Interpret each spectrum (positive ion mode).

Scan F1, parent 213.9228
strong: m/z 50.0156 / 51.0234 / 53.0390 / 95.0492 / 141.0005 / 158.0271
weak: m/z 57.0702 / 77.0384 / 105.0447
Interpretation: Unassigned. tR 22 s.

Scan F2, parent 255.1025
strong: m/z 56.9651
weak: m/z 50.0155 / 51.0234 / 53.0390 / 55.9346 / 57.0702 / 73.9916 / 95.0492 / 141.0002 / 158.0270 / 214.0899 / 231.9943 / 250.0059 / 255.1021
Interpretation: Low-mass fragments fit 95.0492 C6H7O+, 53.0390 C4H5+, 51.0234 C4H3+. tR 319 s.

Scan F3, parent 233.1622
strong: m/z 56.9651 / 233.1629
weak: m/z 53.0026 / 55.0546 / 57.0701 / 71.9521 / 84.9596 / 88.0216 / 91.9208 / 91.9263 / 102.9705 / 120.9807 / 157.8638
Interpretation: Ion formula C12H22N2NaO+; adduct and structure open. Another ion of the same compound would help confirm this. Some main peaks are unassigned, so the spectrum may be mixed. tR 583 s.

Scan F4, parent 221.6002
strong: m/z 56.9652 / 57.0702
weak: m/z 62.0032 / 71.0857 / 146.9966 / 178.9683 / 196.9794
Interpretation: Unknown. tR 790 s.

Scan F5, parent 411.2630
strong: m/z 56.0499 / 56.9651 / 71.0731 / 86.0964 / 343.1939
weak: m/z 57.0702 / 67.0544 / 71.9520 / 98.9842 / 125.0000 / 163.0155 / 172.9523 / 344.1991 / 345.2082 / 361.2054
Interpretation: Low-mass fragments fit 86.0964 C5H12N+, 57.0702 C4H9+, 56.0499 C3H6N+. tR 791 s.

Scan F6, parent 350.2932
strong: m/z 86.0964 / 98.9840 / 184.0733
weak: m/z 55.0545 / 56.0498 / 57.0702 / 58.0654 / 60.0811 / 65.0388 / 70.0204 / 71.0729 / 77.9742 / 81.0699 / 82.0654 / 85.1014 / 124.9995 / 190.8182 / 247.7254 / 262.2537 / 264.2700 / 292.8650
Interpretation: Low-mass fragments fit 86.0964 C5H12N+, 57.0702 C4H9+, 56.0498 C3H6N+. tR 849 s.

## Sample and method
Organism or sample type: Homo sapiens
Instrument: Q Exactive
Sample: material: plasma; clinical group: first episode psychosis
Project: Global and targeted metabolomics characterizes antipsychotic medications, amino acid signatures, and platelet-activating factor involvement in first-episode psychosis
